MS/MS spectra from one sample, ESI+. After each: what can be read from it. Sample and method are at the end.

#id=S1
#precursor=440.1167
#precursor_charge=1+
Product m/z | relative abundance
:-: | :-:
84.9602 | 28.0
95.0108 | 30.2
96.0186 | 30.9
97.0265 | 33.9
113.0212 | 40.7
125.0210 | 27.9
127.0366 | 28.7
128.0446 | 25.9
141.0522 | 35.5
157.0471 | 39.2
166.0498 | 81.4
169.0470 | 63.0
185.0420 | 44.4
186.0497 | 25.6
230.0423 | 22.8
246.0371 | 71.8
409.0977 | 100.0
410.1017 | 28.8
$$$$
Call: Ion C17H23NNaO11+, likely [M+Na]+ of C17H23NO11; structure open. Eluted at 2.2 min.
Ranked candidates for C17H23NO11 [M+Na]+: HDM2BOA-glucoside, COc1ccc2c(c1OC)OC(OC1OC(CO)C(O)C(O)C1O)C(=O)N2OC 44%; none of these 56%

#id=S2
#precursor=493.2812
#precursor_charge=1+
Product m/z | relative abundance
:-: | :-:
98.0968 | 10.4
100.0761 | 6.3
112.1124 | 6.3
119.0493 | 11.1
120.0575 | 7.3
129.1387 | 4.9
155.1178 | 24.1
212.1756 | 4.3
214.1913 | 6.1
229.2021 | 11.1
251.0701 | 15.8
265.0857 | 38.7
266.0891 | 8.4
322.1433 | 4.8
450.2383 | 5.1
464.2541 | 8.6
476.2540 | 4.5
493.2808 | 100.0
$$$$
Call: Precursor loses NH3 to 476.2540. Tentatively O=C1C2c3cc(ccc3OC2c2ccc(O)cc2)C2CC(O)=NCCCN1CCCCNCCCN2 or a related isomer (C28H36N4O4, [M+H]+). Class: 2-arylbenzofuran flavonoids. Eluted at 2.2 min.
Ranked candidates for C28H36N4O4 [M+H]+: O=C1C2c3cc(ccc3OC2c2ccc(O)cc2)C2CC(O)=NCCCN1CCCCNCCCN2 35%; O=C1CC2NCCCNCCCCN(CCCN1)C(=O)C=Cc1ccc(O)c(c1)Oc1ccc2cc1 12%; O=C1CC2NCCCNCCCCN(CCCN1)C(=O)C1c3c(cccc32)OC1c1ccc(O)cc1 11%; O=C1CC2NCCCCNCCCN(CCCN1)C(=O)C1c3cc2ccc3OC1c1ccc(O)cc1 6%; none of these 36%

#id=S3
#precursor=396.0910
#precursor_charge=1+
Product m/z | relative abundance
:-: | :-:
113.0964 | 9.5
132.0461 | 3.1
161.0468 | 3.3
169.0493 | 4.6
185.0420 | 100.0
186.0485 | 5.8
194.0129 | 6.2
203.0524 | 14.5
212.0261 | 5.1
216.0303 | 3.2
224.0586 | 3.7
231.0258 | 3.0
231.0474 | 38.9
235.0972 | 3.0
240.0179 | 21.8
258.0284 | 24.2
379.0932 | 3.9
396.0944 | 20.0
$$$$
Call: [M+Na]+ of C15H19NO10; probably DIMBOA + O-Hex, COc1ccc2c(c1)OC(OC1OC(CO)C(O)C(O)C1O)C(=O)N2O or a near isomer. Class: Organooxygen compounds. Eluted at 2.2 min.
Ranked candidates for C15H19NO10 [M+Na]+: DIMBOA + O-Hex, COc1ccc2c(c1)OC(OC1OC(CO)C(O)C(O)C1O)C(=O)N2O 71%; none of these 29%

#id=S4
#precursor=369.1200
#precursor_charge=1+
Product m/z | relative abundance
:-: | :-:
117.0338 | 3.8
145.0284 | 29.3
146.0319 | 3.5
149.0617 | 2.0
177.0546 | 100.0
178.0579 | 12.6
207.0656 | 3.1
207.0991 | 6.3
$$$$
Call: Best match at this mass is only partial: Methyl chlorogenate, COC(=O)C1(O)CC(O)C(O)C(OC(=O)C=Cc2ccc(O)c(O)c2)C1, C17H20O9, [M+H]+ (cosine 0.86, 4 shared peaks). Eluted at 2.2 min.

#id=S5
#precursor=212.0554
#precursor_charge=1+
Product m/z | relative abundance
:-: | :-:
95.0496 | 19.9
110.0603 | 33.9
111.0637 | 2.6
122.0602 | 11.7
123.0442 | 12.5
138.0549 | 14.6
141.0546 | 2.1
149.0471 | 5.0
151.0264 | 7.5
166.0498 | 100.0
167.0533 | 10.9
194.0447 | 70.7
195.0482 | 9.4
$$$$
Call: Precursor loses H2O to 194.0447, CH2O2 to 166.0498, C2H2O3 to 138.0549. [M+H]+ of C9H9NO5, probably DIMBOA, COc1ccc2c(c1)OC(O)C(=O)N2O. Class: Benzoxazines. Eluted at 2.2 min.
Ranked candidates for C9H9NO5 [M+H]+: DIMBOA, COc1ccc2c(c1)OC(O)C(=O)N2O 80%; none of these 20%

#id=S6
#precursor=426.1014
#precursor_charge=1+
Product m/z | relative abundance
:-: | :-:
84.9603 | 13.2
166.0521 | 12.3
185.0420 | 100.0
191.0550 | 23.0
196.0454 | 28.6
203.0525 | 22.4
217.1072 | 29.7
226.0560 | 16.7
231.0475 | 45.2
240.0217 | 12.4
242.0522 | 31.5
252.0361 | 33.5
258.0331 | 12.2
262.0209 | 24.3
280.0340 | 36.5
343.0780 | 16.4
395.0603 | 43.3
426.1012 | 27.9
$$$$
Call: Precursor loses CH5N to 395.0603. Ion C16H21NNaO11+, likely [M+Na]+ of C16H21NO11; structure open. A better scan would help confirm this. Eluted at 2.2 min.
Ranked candidates for C16H21NO11 [M+Na]+: COc1ccc2c(c1OC)OC(OC1OC(CO)C(O)C(O)C1O)C(=O)N2O 38%; COc1ccc2c(c1)OC(O)(C1(O)C(O)OC(CO)C(O)C1O)C(=O)N2OC 4%; COc1cc2c(cc1OC)N(O)C(=O)C(OC1OC(CO)C(O)C(O)C1O)O2 (in silico) 3%; COc1c(CO)ccc2c1OC(OC1OC(CO)C(O)C(O)C1O)C(=O)N2O 3%; none of these 52%

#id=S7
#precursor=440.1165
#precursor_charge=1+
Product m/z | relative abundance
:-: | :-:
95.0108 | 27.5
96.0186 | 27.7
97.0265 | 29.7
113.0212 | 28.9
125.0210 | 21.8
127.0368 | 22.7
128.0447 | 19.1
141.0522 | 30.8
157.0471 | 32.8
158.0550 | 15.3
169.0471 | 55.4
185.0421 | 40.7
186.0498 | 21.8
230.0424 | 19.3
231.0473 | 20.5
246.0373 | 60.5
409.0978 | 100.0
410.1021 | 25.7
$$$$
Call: Ion C17H23NNaO11+, likely [M+Na]+ of C17H23NO11; structure open. Eluted at 2.3 min.
Ranked candidates for C17H23NO11 [M+Na]+: HDM2BOA-glucoside, COc1ccc2c(c1OC)OC(OC1OC(CO)C(O)C(O)C1O)C(=O)N2OC 44%; none of these 56%

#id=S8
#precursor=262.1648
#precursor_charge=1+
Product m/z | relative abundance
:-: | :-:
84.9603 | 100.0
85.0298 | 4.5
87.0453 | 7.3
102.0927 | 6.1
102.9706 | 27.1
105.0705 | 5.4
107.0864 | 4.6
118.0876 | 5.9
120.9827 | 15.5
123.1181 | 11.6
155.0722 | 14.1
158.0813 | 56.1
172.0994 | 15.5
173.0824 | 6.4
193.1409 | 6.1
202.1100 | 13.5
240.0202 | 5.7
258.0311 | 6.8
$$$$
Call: Ion formula probably C12H24NO5+. This spectrum alone may not be enough to confirm it. Much of the strong signal is not assigned to this ion. Eluted at 2.3 min.

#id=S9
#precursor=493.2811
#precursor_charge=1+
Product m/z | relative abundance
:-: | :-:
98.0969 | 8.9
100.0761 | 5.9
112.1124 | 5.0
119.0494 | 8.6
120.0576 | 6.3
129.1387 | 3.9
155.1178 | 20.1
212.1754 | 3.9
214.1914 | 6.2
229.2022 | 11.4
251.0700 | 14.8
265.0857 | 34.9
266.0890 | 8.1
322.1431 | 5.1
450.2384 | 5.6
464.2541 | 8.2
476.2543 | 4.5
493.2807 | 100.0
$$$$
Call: Precursor loses NH3 to 476.2543. Tentatively O=C1C2c3cc(ccc3OC2c2ccc(O)cc2)C2CC(O)=NCCCN1CCCCNCCCN2 or a related isomer (C28H36N4O4, [M+H]+). Eluted at 2.3 min.
Ranked candidates for C28H36N4O4 [M+H]+: O=C1C2c3cc(ccc3OC2c2ccc(O)cc2)C2CC(O)=NCCCN1CCCCNCCCN2 35%; O=C1CC2NCCCNCCCCN(CCCN1)C(=O)C=Cc1ccc(O)c(c1)Oc1ccc2cc1 12%; O=C1CC2NCCCNCCCCN(CCCN1)C(=O)C1c3c(cccc32)OC1c1ccc(O)cc1 11%; O=C1CC2NCCCCNCCCN(CCCN1)C(=O)C1c3cc2ccc3OC1c1ccc(O)cc1 6%; none of these 36%

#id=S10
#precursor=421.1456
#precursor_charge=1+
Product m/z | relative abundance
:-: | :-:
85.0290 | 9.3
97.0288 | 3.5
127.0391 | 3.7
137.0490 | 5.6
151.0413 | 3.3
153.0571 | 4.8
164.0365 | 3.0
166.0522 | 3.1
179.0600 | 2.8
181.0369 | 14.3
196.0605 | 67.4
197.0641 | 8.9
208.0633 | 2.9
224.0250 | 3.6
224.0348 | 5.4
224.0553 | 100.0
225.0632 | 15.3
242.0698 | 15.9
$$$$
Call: [M+NH4]+ of C16H21NO11; probably COc1ccc2c(c1OC)OC(OC1OC(CO)C(O)C(O)C1O)C(=O)N2O or a near isomer. Class: Organooxygen compounds. Eluted at 2.3 min.
Ranked candidates for C16H21NO11 [M+NH4]+: COc1ccc2c(c1OC)OC(OC1OC(CO)C(O)C(O)C1O)C(=O)N2O 71%; none of these 29%

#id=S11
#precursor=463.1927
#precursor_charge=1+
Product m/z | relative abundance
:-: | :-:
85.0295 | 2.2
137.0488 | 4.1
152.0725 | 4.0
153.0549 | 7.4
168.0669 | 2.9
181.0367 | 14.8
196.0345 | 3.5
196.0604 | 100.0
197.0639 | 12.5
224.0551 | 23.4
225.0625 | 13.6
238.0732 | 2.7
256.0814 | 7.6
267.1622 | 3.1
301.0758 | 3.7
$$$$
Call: Ion C19H31N2O11+, likely [M+NH4]+ of C19H27NO11; structure open. Eluted at 2.3 min.

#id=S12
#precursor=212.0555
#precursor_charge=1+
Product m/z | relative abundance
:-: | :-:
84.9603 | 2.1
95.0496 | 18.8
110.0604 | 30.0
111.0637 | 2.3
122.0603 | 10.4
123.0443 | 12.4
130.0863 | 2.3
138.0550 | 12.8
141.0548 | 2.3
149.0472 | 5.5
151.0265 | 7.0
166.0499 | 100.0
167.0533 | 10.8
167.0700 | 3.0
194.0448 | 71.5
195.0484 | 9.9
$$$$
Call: Precursor loses H2O to 194.0448, CH2O2 to 166.0499, C2H2O3 to 138.0550. [M+H]+ of C9H9NO5, probably DIMBOA, COc1ccc2c(c1)OC(O)C(=O)N2O. Class: Benzoxazines. Eluted at 2.3 min.
Ranked candidates for C9H9NO5 [M+H]+: DIMBOA, COc1ccc2c(c1)OC(O)C(=O)N2O 79%; none of these 21%

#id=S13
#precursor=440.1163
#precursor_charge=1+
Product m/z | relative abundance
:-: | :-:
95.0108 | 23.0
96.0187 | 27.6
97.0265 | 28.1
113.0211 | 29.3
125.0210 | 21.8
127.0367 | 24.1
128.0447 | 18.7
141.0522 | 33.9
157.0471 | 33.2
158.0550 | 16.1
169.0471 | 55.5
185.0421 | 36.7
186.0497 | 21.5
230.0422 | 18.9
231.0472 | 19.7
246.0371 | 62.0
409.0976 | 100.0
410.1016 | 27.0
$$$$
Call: Ion C17H23NNaO11+, likely [M+Na]+ of C17H23NO11; structure open. Eluted at 2.4 min.
Ranked candidates for C17H23NO11 [M+Na]+: HDM2BOA-glucoside, COc1ccc2c(c1OC)OC(OC1OC(CO)C(O)C(O)C1O)C(=O)N2OC 44%; none of these 56%

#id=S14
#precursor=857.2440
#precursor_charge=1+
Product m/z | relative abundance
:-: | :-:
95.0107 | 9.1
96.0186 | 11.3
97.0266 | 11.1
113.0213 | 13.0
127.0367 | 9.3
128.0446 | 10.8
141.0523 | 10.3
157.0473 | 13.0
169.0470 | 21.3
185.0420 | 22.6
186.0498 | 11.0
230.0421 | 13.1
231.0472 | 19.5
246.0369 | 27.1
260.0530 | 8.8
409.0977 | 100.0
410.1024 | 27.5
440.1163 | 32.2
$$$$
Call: Ion formula probably C34H46N2NaO22+. Eluted at 2.4 min.
Ranked candidates for C17H23NO11 [2M+Na]+: HDM2BOA-glucoside, COc1ccc2c(c1OC)OC(OC1OC(CO)C(O)C(O)C1O)C(=O)N2OC 30%; none of these 70%

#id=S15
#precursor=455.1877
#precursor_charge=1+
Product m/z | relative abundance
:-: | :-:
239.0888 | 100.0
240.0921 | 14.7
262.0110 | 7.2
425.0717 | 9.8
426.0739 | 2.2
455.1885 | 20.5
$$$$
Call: Likely metal adduct ion. Eluted at 2.4 min.

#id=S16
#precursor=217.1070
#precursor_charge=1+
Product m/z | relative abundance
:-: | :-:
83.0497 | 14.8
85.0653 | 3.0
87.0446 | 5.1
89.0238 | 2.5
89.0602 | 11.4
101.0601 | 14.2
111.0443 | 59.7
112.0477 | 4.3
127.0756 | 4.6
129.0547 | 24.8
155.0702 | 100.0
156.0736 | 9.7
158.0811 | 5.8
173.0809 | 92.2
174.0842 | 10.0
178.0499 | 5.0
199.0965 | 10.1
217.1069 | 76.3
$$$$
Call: Precursor loses H2O to 199.0965. Tentatively Lactone G (AA-DEG), O=C1CCCCC(=O)OCCOCCO1 or a related isomer (C10H16O5, [M+H]+). Eluted at 2.4 min.
Ranked candidates for C10H16O5 [M+H]+: Lactone G (AA-DEG), O=C1CCCCC(=O)OCCOCCO1 31%; none of these 69%

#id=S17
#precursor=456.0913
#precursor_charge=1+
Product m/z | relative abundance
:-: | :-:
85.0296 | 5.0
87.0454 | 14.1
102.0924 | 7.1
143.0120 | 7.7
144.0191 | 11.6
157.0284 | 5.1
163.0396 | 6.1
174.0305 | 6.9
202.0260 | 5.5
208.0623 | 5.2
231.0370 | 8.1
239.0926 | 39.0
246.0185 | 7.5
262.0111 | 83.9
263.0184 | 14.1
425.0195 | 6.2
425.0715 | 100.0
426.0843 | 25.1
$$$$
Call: Ion C17H23KNO11+, likely [M+K]+ of C17H23NO11; structure open. Another ion of the same compound would help confirm this. Eluted at 2.4 min.

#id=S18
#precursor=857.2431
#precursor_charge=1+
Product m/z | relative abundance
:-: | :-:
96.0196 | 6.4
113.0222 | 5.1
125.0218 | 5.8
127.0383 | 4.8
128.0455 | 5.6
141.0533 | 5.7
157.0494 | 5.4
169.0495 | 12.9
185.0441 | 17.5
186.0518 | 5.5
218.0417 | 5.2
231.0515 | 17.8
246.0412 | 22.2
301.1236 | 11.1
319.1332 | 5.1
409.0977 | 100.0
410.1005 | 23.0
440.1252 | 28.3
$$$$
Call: Ion formula probably C34H46N2NaO22+. Eluted at 2.5 min.
Ranked candidates for C17H23NO11 [2M+Na]+: HDM2BOA-glucoside, COc1ccc2c(c1OC)OC(OC1OC(CO)C(O)C(O)C1O)C(=O)N2OC 30%; none of these 70%

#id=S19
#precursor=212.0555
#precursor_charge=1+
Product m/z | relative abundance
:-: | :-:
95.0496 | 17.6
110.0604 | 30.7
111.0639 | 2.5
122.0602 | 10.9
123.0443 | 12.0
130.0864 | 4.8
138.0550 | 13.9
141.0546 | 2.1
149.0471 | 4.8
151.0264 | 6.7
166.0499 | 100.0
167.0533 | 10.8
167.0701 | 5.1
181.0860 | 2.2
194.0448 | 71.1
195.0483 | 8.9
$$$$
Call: Precursor loses H2O to 194.0448, CH2O2 to 166.0499, C2H2O3 to 138.0550. [M+H]+ of C9H9NO5, probably DIMBOA, COc1ccc2c(c1)OC(O)C(=O)N2O. Class: Benzoxazines. Eluted at 2.5 min.
Ranked candidates for C9H9NO5 [M+H]+: DIMBOA, COc1ccc2c(c1)OC(O)C(=O)N2O 79%; none of these 21%

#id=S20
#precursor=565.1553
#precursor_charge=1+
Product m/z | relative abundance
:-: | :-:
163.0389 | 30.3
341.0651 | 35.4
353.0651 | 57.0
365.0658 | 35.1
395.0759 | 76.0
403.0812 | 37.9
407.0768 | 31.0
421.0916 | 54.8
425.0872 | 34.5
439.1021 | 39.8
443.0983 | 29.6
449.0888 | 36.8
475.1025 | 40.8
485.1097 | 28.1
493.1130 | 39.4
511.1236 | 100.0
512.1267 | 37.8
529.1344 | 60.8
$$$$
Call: Precursor loses 2 H2O to 529.1344, 3 H2O to 511.1236. Tentatively CC1OC(c2c(O)c(C3OCC(O)C(O)C3O)c3oc(-c4ccc(O)c(O)c4)cc(=O)c3c2O)C(O)C(O)C1O or a related isomer (C26H28O14, [M+H]+). Class: Flavonoids. Eluted at 2.5 min.
Ranked candidates for C26H28O14 [M+H]+: CC1OC(c2c(O)c(C3OCC(O)C(O)C3O)c3oc(-c4ccc(O)c(O)c4)cc(=O)c3c2O)C(O)C(O)C1O 17%; CC1OC(c2c(O)c(C3OCC(O)C(O)C3O)c(O)c3c(=O)cc(-c4ccc(O)c(O)c4)oc23)C(O)C(O)C1O 10%; none of these 73%

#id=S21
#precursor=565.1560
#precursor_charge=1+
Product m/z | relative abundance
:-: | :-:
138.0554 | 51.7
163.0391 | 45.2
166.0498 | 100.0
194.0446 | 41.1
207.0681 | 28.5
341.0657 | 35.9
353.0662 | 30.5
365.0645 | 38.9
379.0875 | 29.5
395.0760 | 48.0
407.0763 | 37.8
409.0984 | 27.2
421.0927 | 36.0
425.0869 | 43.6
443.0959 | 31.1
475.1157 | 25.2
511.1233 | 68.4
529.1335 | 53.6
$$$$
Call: The ion is C26H29O14+. A better scan would help confirm this. Eluted at 2.6 min.

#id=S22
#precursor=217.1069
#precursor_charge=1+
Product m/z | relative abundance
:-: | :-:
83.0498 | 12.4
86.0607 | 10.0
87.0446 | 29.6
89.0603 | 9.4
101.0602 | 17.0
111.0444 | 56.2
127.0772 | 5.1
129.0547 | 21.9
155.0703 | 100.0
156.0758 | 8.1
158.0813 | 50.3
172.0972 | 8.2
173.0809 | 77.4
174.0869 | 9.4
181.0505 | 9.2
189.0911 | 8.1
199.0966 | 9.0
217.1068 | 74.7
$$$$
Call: [M+H]+ of C10H16O5; best candidate, uncertain: Lactone G (AA-DEG), O=C1CCCCC(=O)OCCOCCO1. A better scan would help confirm this. Eluted at 2.6 min.
Ranked candidates for C10H16O5 [M+H]+: Lactone G (AA-DEG), O=C1CCCCC(=O)OCCOCCO1 58%; none of these 42%

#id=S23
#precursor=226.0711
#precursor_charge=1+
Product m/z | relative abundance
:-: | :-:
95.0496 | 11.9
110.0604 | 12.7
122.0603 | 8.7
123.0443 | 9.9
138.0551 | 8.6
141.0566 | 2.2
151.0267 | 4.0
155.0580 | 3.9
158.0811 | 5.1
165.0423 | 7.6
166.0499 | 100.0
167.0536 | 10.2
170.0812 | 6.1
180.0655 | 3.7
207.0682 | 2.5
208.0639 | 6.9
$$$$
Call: Precursor loses C2H4O2 to 166.0499. [M+H]+ of C10H11NO5; best candidate, uncertain: HDMBOA, COc1ccc2c(c1)OC(O)C(=O)N2OC. Eluted at 2.7 min.
Ranked candidates for C10H11NO5 [M+H]+: HDMBOA, COc1ccc2c(c1)OC(O)C(=O)N2OC 64%; 4-hydroxy-2,7-dimethoxy-1,4-benzoxazin-3-one, COc1ccc2c(c1)OC(OC)C(=O)N2O 4%; COC(=O)C(=O)Nc1cc(OC)ccc1O (in silico) 3%; none of these 29%

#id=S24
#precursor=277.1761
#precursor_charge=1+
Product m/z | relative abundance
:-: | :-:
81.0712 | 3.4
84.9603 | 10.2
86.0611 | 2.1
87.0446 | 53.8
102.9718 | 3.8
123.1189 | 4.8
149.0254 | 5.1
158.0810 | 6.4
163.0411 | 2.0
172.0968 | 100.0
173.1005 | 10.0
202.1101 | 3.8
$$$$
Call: Ion formula probably C12H25N2O5+. Eluted at 2.7 min.

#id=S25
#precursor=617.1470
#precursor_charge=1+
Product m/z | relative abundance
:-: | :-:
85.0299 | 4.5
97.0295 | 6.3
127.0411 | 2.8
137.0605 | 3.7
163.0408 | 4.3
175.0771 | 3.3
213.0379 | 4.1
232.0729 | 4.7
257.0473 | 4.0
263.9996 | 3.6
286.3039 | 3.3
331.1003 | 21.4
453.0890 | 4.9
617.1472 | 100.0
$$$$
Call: Tentatively Veronicastroside, CC1OC(OC2C(Oc3cc(O)c4c(=O)cc(-c5ccc(O)c(O)c5)oc4c3)OC(CO)C(O)C2O)C(O)C(O)C1O or a related isomer (C27H30O15, [M+Na]+). Eluted at 2.8 min.
Ranked candidates for C27H30O15 [M+Na]+: kaempferol-3-O-rutinoside, CC1OC(OCC2OC(Oc3c(-c4ccc(O)cc4)oc4cc(O)cc(O)c4c3=O)C(O)C(O)C2O)C(O)C(O)C1O 30%; Veronicastroside, CC1OC(OC2C(Oc3cc(O)c4c(=O)cc(-c5ccc(O)c(O)c5)oc4c3)OC(CO)C(O)C2O)C(O)C(O)C1O 10%; kaempfenol-3-rham(4)-gluc, CC1OC(OC2C(CO)OC(Oc3c(-c4ccc(O)cc4)oc4cc(O)cc(O)c4c3=O)C(O)C2O)C(O)C(O)C1O 8%; Datiscetin-3-O-rutinoside, CC1OC(OCC2OC(Oc3c(-c4ccccc4O)oc4cc(O)cc(O)c4c3=O)C(O)C(O)C2O)C(O)C(O)C1O 6%; Kaempferol-7-O-neohesperidoside, CC1OC(OC2C(Oc3c(-c4ccc(O)cc4)oc4cc(O)cc(O)c4c3=O)OC(CO)C(O)C2O)C(O)C(O)C1O 4%; none of these 42%

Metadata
Species: Zea mays
Acquired on: Q-Exactive
Study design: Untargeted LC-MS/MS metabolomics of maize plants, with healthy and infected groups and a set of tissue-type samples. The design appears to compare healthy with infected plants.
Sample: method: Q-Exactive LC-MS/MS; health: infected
Study: 3D-Maize I
